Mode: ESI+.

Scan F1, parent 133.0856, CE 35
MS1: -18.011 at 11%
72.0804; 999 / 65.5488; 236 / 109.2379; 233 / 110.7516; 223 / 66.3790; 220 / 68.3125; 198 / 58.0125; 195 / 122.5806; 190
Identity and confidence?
Best ion formula, uncertain: C6H13O3+. Much of the strong signal is not assigned to this ion. tR 698 s.

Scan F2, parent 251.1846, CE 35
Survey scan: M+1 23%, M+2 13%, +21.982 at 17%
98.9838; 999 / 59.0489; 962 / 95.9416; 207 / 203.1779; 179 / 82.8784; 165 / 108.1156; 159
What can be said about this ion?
Ion formula C12H27O5+; adduct and structure open. This scan alone may not settle the call. Much of the strong signal is not assigned to this ion. tR 693 s.

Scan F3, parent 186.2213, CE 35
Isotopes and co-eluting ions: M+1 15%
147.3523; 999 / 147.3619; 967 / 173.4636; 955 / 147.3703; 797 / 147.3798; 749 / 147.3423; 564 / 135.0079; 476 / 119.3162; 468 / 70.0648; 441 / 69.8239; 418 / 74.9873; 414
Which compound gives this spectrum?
Best ion formula, uncertain: C12H28N+. Much of the strong signal is not assigned to this ion. tR 696 s.

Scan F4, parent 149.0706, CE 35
108.0438; 999 [C6H6NO+ loss of C2H3N] / 65.0383; 847 [C5H5+ loss of C3H4N2O] / 126.0544; 742 / 105.0331; 484 [C7H5O+ loss of CH4N2] / 121.0279; 388 / 80.0493; 330 [C5H6N+ loss of C3H3NO] / 53.0473; 315 / 140.8334; 268
What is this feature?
Best ion formula, uncertain: C8H9N2O+. The spectrum may be mixed. tR 697 s.

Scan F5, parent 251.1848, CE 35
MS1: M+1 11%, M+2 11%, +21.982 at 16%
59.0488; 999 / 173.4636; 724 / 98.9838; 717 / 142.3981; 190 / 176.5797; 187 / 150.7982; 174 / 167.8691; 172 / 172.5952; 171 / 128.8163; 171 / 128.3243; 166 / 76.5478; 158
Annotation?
Best ion formula, uncertain: C12H27O5+. Much of the strong signal is not assigned to this ion. tR 700 s.

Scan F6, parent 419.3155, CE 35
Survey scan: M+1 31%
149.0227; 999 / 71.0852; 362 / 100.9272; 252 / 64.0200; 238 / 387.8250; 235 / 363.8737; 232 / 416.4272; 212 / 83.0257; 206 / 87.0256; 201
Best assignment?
Ion formula C26H43O4+; adduct and structure open. This scan alone may not settle the call. Much of the strong signal is not assigned to this ion. tR 696 s.

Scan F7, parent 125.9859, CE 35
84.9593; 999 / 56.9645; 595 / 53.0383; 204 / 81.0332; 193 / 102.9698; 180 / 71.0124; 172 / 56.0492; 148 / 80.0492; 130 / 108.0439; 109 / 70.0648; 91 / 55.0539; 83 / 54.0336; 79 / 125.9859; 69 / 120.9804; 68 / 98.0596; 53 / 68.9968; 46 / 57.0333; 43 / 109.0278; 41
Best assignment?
Reads as calcium adduct ion (CaC3H4NO2+). The spectrum may be mixed. tR 693 s.

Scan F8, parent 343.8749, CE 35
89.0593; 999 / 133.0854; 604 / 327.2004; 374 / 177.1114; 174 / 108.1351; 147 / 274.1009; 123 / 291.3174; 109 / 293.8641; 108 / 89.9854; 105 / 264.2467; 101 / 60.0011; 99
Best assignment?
No formula scored well. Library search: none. The spectrum may be mixed. tR 697 s.

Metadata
Species: Homo sapiens
Acquired on: Obitrap ID-X Tribrid
Sample: time: 2-10 days (fresh, pre-placement); clinical group: deceased body donor; decomposition stage: Fresh; material: tibial bone; method: HILIC, positive ESI, metabolomics
Data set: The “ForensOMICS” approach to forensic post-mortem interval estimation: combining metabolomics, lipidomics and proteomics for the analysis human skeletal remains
